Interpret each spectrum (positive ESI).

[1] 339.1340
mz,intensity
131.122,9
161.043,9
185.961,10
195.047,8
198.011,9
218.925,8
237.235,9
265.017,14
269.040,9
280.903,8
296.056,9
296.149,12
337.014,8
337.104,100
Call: Ion formula probably C17H20N2NaO4+. Another ion of the same compound would help confirm this. Much of the strong signal is not assigned to this ion. It comes off at 107 s.

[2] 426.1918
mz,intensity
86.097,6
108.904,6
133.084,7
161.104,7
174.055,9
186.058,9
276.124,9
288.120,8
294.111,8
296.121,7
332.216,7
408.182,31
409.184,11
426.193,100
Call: Precursor loses H2O to 408.182. By mass alone: 86.097 C5H12N+. It comes off at 212 s.

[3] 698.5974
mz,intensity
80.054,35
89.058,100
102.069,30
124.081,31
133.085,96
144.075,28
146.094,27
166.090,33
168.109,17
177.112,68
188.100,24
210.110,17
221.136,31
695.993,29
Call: By mass alone: 144.075 C5H10N3O2+, 89.058 C4H9O2+. It comes off at 257 s.

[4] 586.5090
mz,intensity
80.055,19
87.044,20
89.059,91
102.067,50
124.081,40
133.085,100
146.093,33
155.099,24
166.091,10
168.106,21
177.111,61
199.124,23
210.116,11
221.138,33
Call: By mass alone: 89.059 C4H9O2+, 87.044 C4H7O2+. It comes off at 259 s.

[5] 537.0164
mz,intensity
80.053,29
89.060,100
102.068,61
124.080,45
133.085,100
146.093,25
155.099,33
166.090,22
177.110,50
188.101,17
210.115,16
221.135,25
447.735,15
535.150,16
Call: By mass alone: 89.060 C4H9O2+. It comes off at 260 s.

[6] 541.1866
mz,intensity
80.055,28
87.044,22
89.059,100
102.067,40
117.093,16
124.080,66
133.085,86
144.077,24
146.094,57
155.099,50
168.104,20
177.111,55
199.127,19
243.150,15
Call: By mass alone: 89.059 C4H9O2+, 87.044 C4H7O2+. It comes off at 261 s.

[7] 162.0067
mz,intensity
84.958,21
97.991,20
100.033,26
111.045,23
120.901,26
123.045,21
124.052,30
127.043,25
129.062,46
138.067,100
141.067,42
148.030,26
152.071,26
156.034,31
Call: Precursor loses CH2O2 + H2O to 97.991. It comes off at 270 s.

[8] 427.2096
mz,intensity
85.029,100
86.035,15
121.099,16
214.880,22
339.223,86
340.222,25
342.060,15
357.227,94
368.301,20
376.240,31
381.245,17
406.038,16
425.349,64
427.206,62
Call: By mass alone: 85.029 C4H5O2+. It comes off at 384 s.

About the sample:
Sample origin: Homo sapiens
Mass spectrometer: impact
This injection: time: day 6; extract: ethanol-water (9:1); material: feces; method: C18 reverse phase, ESI positive, Maxis Impact HD; clinical group: healthy
Title: Malawi Legume Study
